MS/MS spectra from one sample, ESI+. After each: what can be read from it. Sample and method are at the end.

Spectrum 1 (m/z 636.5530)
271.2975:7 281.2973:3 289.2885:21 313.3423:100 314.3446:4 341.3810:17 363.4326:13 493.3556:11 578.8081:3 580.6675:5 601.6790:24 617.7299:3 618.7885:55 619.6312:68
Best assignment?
Best ion formula, uncertain: C39H74NO5+. Some main peaks are unassigned, so the spectrum may be mixed. Eluted at 61.8 min.

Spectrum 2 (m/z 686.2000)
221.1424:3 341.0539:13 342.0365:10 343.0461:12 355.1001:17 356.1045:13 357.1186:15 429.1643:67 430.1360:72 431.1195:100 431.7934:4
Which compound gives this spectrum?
Likely siloxane background ion. This scan alone may not settle the call. Estimated probability 0.93. Eluted at 61.8 min.

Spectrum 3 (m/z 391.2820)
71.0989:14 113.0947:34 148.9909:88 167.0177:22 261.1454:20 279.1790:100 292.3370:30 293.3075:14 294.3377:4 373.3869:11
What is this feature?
Best ion formula, uncertain: C24H39O4+. This scan alone may not settle the call. Some main peaks are unassigned, so the spectrum may be mixed. Eluted at 61.8 min.

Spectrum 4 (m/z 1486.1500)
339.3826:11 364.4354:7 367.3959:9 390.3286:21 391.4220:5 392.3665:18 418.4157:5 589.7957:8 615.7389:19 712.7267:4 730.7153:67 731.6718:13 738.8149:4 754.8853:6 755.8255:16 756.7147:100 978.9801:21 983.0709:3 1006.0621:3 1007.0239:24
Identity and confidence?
Best ion formula, uncertain: C82H164N2NaO14P2+. Another ion of the same compound would help confirm this. Some main peaks are unassigned, so the spectrum may be mixed. Eluted at 61.5 min.

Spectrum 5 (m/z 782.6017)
390.3419:100 391.2811:5[C24H39O4+] 393.4099:34[C27H53O+] 418.3707:7 641.7050:6 764.7531:16
Which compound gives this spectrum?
Tentatively the lipid PE 40:2 (C45H86NO8P, [M+H-H2O]+). Estimated probability 0.65. Eluted at 61.9 min.

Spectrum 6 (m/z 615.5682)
93.0696:31[C7H9+] 95.0852:100[C7H11+] 97.0645:29[C6H9O+] 97.1009:57[C7H13+] 107.0851:34[C8H11+] 109.1008:74[C8H13+] 111.1165:28[C8H15+] 121.1006:66[C9H13+] 123.1163:49[C9H15+] 135.1163:41[C10H15+] 137.0952:17[C9H13O+] 137.1319:19[C10H17+] 149.1321:19[C11H17+] 250.2513:28 262.2513:21 263.2556:24 264.2672:83 265.2711:41 279.2672:80[C19H35O+] 307.2964:15[C21H39O+] 400.4042:15[C29H52+•] 414.4198:25[C30H54+•] 441.4492:27 442.4513:41[C32H58+•] 470.4811:22[C34H62+•] 484.4950:16 596.6233:37 597.5494:27
Best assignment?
Best ion formula, uncertain: C41H75O3+. Estimated probability 0.51. Eluted at 61.8 min.
Possible structures for C41H74O3 [M+H]+ (probability): CCCCCC=CCC=CCCCCCCCCC1(CCCCCCCCC=CCC=CCCCCC)OCC(CCO)O1 (38%); not listed (62%)

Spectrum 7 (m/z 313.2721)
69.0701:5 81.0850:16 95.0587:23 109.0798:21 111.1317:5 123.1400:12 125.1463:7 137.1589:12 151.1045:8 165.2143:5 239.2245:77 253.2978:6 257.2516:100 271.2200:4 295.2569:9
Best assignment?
Best ion formula, uncertain: C19H37O3+. Some main peaks are unassigned, so the spectrum may be mixed. Eluted at 62.0 min.

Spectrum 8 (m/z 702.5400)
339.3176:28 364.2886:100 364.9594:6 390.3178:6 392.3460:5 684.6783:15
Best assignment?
Best ion formula, uncertain: C39H77NO7P+. Estimated probability 0.51. Eluted at 61.4 min.

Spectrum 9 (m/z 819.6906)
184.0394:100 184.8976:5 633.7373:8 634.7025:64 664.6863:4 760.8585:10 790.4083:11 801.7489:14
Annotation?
Best ion formula, uncertain: C46H96N2O7P+. This scan alone may not settle the call. Eluted at 61.7 min.

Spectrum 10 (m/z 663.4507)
439.2018:12[C26H32O4P+] 495.2638:100[C30H40O4P+] 551.3268:90[C34H48O4P+] 607.3889:46[C38H56O4P+ (C4H8 lost)] 663.4512:14[precursor]
Identity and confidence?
[M+H]+ of C42H63O4P, probably Tris(2,4-di-tert-butylphenyl)phosphate, CC(C)(C)c1ccc(OP(=O)(Oc2ccc(C(C)(C)C)cc2C(C)(C)C)Oc2ccc(C(C)(C)C)cc2C(C)(C)C)c(C(C)(C)C)c1. Likely class: Organic phosphoric acids and derivatives. Estimated probability 0.80. Eluted at 61.5 min.
Possible structures for C42H63O4P [M+H]+ (probability): Tris(2,4-di-tert-butylphenyl)phosphate, CC(C)(C)c1ccc(OP(=O)(Oc2ccc(C(C)(C)C)cc2C(C)(C)C)Oc2ccc(C(C)(C)C)cc2C(C)(C)C)c(C(C)(C)C)c1 (80%); tris(3,5-ditert-butylphenyl) phosphate, CC(C)(C)c1cc(OP(=O)(Oc2cc(C(C)(C)C)cc(C(C)(C)C)c2)Oc2cc(C(C)(C)C)cc(C(C)(C)C)c2)cc(C(C)(C)C)c1 (4%); not listed (16%)

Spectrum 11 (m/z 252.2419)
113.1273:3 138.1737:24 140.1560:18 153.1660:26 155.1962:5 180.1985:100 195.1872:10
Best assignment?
Ion formula C15H30N3+; adduct and structure open. This scan alone may not settle the call. Some main peaks are unassigned, so the spectrum may be mixed. Eluted at 61.8 min.

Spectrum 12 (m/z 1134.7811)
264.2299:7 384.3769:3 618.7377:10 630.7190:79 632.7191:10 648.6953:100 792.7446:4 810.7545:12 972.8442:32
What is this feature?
Ion formula C60H112NO18+; adduct and structure open. This scan alone may not settle the call. Eluted at 61.9 min.

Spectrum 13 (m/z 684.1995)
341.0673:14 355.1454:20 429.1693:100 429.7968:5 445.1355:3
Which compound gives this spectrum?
Likely siloxane background ion. This scan alone may not settle the call. Estimated probability 0.93. Eluted at 61.8 min.

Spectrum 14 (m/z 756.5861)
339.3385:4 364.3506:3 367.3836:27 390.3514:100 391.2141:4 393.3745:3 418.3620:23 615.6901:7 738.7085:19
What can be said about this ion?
Ion formula C43H83NO7P+; adduct and structure open. This scan alone may not settle the call. Eluted at 61.4 min.

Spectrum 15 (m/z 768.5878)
280.2834:3 364.3079:4 377.3641:36 378.3120:94 378.9705:5 391.3956:43 392.3063:100 392.9105:5 406.3680:8[C26H48NO2+] 627.6373:16 709.6002:5 725.6443:7 750.6472:35
What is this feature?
Tentatively the lipid PC 36:2 (C44H84NO8P, [M+H-H2O]+). Estimated probability 0.51. Eluted at 61.7 min.

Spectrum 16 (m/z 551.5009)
95.0853:42[C7H11+] 97.1009:15[C7H13+] 109.1008:30[C8H13+] 111.1165:5[C8H15+] 123.1164:19[C9H15+] 125.1320:4[C9H17+] 137.1319:8[C10H17+] 151.1476:4[C11H19+] 165.1632:3[C12H21+] 221.2254:5[C16H29+] 239.2361:27[C16H31O+] 383.1385:2 439.2016:11 495.2638:25 551.5019:100[precursor]
What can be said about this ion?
Ion formula C35H67O4+; adduct and structure open. Likely class: Glycerolipids. Estimated probability 1.00. Eluted at 61.8 min.

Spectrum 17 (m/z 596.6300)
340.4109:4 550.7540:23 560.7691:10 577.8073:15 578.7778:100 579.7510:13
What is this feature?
Best ion formula, uncertain: C39H82NO2+. Eluted at 61.4 min.

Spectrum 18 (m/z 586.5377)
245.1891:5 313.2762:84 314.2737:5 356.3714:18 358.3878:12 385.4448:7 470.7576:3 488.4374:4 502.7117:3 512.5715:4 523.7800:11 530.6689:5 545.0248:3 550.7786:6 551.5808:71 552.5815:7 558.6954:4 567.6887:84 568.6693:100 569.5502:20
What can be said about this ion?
Best ion formula, uncertain: C35H72NO5+. Eluted at 61.8 min.

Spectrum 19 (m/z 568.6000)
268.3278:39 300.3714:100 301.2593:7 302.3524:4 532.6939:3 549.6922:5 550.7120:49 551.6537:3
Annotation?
Best ion formula, uncertain: C37H78NO2+. This scan alone may not settle the call. Eluted at 61.4 min.

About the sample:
Organism: Homo sapiens
Mass spectrometer: LTQ Orbitrap Velos
This injection: method: lipidomics LC-MS/MS positive mode, HSS T3 column, LTQ Orbitrap Velos; treatment: mock infection; material: primary human airway epithelial cells; time: 36 h
Title: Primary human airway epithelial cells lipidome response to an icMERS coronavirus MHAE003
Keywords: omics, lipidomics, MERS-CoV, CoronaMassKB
